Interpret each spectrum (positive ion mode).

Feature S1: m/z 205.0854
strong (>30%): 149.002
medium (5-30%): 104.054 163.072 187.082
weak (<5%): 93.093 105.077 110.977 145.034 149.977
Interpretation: Tentative composition C12H13O3+. This scan alone may not settle the call. Much of the strong signal is not assigned to this ion. RT = 17.8 min

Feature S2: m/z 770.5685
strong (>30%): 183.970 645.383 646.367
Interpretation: Tentative composition C43H81NO8P+. Much of the strong signal is not assigned to this ion. RT = 18.1 min

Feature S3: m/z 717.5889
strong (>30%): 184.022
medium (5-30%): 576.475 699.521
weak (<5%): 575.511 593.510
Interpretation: Tentative composition C40H82N2O6P+. This scan alone may not settle the call. Much of the strong signal is not assigned to this ion. RT = 19.3 min

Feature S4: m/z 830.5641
strong (>30%): 146.982 [C2H5NaO4P+] 647.501
medium (5-30%): 625.519 [C41H69O4+] 648.506 771.494 [C43H73NaO8P+]
weak (<5%): 339.289 489.238 515.254 830.569 [precursor]
Interpretation: C46H82NNaO8P+; most likely C46H82NO8P as [M+Na]+. No structure assigned. RT = 18.8 min

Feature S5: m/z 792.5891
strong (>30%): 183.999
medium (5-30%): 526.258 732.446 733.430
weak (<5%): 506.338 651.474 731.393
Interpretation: Tentative composition C46H83NO7P+. This scan alone may not settle the call. RT = 19.9 min

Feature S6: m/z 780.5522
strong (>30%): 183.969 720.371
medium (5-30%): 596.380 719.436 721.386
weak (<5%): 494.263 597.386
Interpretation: Tentative composition C44H79NO8P+. Much of the strong signal is not assigned to this ion. RT = 17.2 min

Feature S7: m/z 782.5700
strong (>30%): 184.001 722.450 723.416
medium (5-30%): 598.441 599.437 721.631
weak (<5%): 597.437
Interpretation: Tentative composition C44H81NO8P+. This scan alone may not settle the call. Much of the strong signal is not assigned to this ion. RT = 19.2 min

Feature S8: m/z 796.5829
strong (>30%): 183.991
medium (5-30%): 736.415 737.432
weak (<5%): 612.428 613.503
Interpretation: Tentative composition C45H83NO8P+. RT = 19.7 min

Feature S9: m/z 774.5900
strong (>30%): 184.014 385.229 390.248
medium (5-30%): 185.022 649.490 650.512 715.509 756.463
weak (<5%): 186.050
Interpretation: Tentative composition C43H83NO8P+. What was isolated is the M+2 isotope of that ion. RT = 19.7 min

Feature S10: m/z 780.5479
strong (>30%): 146.982 [C2H5NaO4P+] 575.504 [C37H67O4+] 597.485
medium (5-30%): 184.073 465.237 [C23H39NaO6P+] 721.478 [C39H71NaO8P+] 780.551 [precursor]
weak (<5%): 95.085 239.236 263.237 441.238
Interpretation: C42H80NNaO8P+; most likely C42H80NO8P as [M+Na]+. No structure assigned. RT = 19.1 min

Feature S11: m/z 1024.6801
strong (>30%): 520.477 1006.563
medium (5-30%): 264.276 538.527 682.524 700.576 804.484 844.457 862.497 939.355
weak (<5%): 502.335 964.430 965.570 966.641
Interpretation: Tentative composition C52H98NO18+. This scan alone may not settle the call. Much of the strong signal is not assigned to this ion. RT = 17.7 min

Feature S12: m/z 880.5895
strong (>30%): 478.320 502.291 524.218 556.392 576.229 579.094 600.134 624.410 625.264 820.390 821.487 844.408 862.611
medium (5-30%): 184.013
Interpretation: Tentative composition C45H87NO13P+. This scan alone may not settle the call. Much of the strong signal is not assigned to this ion. RT = 17.3 min

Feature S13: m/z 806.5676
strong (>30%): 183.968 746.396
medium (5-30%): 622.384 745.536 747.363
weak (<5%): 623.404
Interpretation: Tentative composition C46H81NO8P+. This scan alone may not settle the call. Much of the strong signal is not assigned to this ion. RT = 17.8 min

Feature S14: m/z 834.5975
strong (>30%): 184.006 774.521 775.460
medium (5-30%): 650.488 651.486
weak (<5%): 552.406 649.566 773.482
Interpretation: Tentative composition C48H85NO8P+. This scan alone may not settle the call. RT = 19.7 min

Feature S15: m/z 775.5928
strong (>30%): 146.982 570.548 592.529 [C37H70NO4+]
medium (5-30%): 474.297 [C24H45NO6P+] 716.522 [C39H75NO8P+] 775.596 [precursor]
weak (<5%): 184.073 225.221 272.297 427.222
Interpretation: Tentative composition C42H84N2O8P+. This scan alone may not settle the call. RT = 19.4 min

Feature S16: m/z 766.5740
strong (>30%): 183.999 [C3H7NO6P+]
medium (5-30%): 526.252 625.441
weak (<5%): 480.311
Interpretation: Tentative composition C44H81NO7P+. Likely class: Glycerophospholipids. This scan alone may not settle the call. RT = 19.6 min

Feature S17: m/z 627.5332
strong (>30%): 341.305 [C21H41O3+] 627.534 [precursor]
medium (5-30%): 91.054 [C7H7+] 93.070 [C7H9+] 95.085 [C7H11+] 97.101 [C7H13+] 105.070 [C8H9+] 109.101 [C8H13+] 119.085 [C9H11+] 121.101 [C9H13+] 123.117 [C9H15+] 131.085 [C10H11+] 133.101 [C10H13+] 203.179 [C15H23+]
Interpretation: Tentative composition C41H71O4+. RT = 17.0 min

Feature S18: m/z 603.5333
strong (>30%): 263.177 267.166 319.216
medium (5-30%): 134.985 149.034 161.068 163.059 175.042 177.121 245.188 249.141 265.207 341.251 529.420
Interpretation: Tentative composition C39H71O4+. Much of the strong signal is not assigned to this ion. RT = 17.1 min

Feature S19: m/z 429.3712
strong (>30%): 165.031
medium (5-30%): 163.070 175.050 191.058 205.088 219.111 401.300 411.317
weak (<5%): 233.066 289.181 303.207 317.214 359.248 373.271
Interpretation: Composition C29H49O2+; not identified further. This scan alone may not settle the call. Much of the strong signal is not assigned to this ion. RT = 18.9 min

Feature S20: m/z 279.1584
strong (>30%): 149.023 [C8H5O3+]
Interpretation: C16H23O4+; most likely C16H22O4 as [M+H]+. No structure assigned. RT = 18.4 min.
Structure candidates for C16H22O4 [M+H]+, most likely first: 27% Dibutyl phthalate, CCCCOC(=O)c1ccccc1C(=O)OCCCC; 7% Diisobutyl phthalate, CC(C)COC(=O)c1ccccc1C(=O)OCC(C)C; 6% Octyl hydrogen phthalate, CCCCCCCCOC(=O)c1ccccc1C(=O)O; 60% not listed

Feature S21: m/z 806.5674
strong (>30%): 184.001 [C3H7NO6P+] 746.402
medium (5-30%): 622.505 747.460
weak (<5%): 623.476 745.522
Interpretation: Tentative composition C46H81NO8P+. RT = 17.5 min

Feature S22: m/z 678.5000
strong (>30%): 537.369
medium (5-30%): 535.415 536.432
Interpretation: Likely inorganic or metal-containing ion. This scan alone may not settle the call. RT = 18.1 min

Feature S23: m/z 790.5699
strong (>30%): 146.982 [C2H5NaO4P+] 607.505 731.499 [C41H73NaO7P+]
medium (5-30%): 585.524 [C39H69O3+] 790.571 [precursor]
weak (<5%): 184.073
Interpretation: C44H82NNaO7P+; most likely C44H82NO7P as [M+Na]+. No structure assigned. Likely class: Glycerophospholipids. RT = 19.9 min

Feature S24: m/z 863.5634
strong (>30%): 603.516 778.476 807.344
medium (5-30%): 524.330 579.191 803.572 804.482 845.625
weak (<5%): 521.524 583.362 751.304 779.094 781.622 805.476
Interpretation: Tentative composition C45H84O13P+. This scan alone may not settle the call. RT = 17.3 min

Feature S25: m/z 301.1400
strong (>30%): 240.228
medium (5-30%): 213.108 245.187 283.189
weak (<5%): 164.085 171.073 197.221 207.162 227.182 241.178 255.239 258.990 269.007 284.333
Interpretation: Composition C16H22NaO4+; not identified further. This ion alone may not settle the call. RT = 18.0 min

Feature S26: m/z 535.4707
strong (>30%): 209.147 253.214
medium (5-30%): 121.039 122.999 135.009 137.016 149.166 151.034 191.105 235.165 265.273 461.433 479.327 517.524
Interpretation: Composition C34H63O4+; not identified further. This scan alone may not settle the call. RT = 18.0 min

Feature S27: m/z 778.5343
strong (>30%): 146.982 [C2H5NaO4P+] 595.470
medium (5-30%): 184.073 463.222 [C23H37NaO6P+] 573.488 [C37H65O4+] 719.462 [C39H69NaO8P+] 778.537 [precursor]
weak (<5%): 313.274
Interpretation: Tentative composition C42H78NNaO8P+. RT = 17.9 min

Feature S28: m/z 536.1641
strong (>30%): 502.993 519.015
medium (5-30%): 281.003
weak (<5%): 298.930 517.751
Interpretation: Likely siloxane background ion. This scan alone may not settle the call. RT = 18.5 min

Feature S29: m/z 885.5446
strong (>30%): 282.949 [C6H4O11P+] 603.494 [C36H68NaO5+] 625.460 [C36H66O6P+]
medium (5-30%): 643.539 [C36H77NaO5P+] 803.472
weak (<5%): 264.923 601.182 623.326
Interpretation: C45H83NaO13P+; most likely C45H83O13P as [M+Na]+. No structure assigned. This scan alone may not settle the call. RT = 17.3 min

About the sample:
Instrument: LTQ Velos ETD
Study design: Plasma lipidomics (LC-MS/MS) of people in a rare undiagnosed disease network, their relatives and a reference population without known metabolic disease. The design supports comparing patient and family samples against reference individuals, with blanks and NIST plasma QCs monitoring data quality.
Run type: pooled QC
Method: LC-MS/MS lipidomics positive mode
Data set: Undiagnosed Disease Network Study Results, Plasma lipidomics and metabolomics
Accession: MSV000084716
